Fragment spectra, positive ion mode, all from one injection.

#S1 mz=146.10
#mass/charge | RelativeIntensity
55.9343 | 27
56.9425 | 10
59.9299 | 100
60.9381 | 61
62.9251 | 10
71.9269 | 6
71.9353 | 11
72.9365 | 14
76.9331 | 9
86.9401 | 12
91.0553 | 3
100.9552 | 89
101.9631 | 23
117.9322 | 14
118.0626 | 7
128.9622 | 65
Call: Reads as inorganic or metal-containing ion. tR 12.8 min.

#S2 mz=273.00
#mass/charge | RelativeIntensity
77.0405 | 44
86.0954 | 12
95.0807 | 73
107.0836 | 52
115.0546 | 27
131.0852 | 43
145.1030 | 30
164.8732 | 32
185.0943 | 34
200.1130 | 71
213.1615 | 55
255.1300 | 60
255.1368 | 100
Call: Not annotated. tR 12.7 min.

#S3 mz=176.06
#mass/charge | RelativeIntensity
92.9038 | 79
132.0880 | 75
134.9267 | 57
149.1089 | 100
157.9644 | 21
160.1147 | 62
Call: Reads as inorganic or metal-containing ion. This scan alone may not settle the call. tR 12.7 min.

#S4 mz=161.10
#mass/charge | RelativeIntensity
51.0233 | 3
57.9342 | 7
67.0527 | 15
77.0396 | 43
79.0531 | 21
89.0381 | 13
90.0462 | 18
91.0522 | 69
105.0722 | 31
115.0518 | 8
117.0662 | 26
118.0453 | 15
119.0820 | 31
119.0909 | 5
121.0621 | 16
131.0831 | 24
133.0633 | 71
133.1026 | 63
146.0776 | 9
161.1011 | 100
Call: No confident match or formula. tR 12.8 min.

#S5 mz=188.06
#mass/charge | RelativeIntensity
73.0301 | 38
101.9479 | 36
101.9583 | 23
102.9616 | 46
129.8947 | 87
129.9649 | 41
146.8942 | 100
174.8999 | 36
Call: Reads as inorganic or metal-containing ion. tR 12.7 min.

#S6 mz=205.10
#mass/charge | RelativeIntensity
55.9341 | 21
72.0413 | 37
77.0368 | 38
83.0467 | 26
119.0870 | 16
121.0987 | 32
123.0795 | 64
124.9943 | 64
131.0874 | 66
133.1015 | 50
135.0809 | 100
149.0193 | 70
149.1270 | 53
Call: Unassigned. tR 12.8 min.

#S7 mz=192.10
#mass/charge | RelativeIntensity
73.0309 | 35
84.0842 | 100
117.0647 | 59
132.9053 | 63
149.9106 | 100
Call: Reads as inorganic or metal-containing ion. This scan alone may not settle the call. tR 12.7 min.

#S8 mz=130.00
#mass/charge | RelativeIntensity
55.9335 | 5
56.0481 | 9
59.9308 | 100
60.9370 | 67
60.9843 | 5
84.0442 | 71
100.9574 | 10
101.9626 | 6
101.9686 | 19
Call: Reads as inorganic or metal-containing ion. tR 12.8 min.

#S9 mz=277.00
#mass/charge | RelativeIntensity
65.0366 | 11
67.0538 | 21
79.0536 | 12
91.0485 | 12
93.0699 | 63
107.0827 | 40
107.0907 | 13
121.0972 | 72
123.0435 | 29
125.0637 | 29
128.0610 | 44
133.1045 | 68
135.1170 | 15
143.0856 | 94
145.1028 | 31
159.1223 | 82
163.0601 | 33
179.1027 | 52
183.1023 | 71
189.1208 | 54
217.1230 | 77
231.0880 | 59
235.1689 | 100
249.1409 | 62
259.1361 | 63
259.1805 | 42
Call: By mass alone: 93.0699 C7H9+, 67.0538 C5H7+. tR 12.8 min.

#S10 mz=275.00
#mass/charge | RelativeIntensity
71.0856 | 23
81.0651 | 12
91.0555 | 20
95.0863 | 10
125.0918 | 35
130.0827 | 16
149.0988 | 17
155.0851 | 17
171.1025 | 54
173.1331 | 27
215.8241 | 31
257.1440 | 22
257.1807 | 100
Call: By mass alone: 71.0856 C5H11+. tR 12.7 min.

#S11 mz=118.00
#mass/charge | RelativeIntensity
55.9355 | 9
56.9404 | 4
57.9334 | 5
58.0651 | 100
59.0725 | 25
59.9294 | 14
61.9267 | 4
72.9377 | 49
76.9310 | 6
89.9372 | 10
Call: Reads as inorganic or metal-containing ion. This scan alone may not settle the call. tR 12.8 min.

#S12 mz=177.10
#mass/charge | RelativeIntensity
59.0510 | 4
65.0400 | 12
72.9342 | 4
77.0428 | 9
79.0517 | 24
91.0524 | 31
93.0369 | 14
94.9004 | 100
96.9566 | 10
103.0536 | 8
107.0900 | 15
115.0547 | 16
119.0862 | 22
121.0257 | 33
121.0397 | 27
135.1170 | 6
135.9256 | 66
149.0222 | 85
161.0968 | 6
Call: Reads as inorganic or metal-containing ion. This scan alone may not settle the call. tR 12.8 min.

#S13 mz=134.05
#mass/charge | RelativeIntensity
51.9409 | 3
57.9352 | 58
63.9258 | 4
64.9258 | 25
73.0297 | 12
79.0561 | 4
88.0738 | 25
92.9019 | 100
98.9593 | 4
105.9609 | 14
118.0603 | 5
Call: Reads as inorganic or metal-containing ion. tR 12.7 min.

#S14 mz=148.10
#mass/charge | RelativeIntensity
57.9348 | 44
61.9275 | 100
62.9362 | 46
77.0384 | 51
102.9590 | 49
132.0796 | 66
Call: Reads as inorganic or metal-containing ion. This scan alone may not settle the call. tR 12.7 min.

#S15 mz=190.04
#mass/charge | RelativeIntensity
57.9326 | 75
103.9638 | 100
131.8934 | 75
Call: Reads as inorganic or metal-containing ion. This scan alone may not settle the call. tR 12.7 min.

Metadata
Organism or sample type: Mus musculus
Instrument: ABI Sciex 5600 TripleTOF
Preparation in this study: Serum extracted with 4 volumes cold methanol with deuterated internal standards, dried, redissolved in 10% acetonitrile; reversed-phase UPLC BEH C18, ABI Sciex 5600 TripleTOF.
Treatment: none (chow diet)
Material: serum
Genotype: Ahr heterozygous (Ahr+/-)
Run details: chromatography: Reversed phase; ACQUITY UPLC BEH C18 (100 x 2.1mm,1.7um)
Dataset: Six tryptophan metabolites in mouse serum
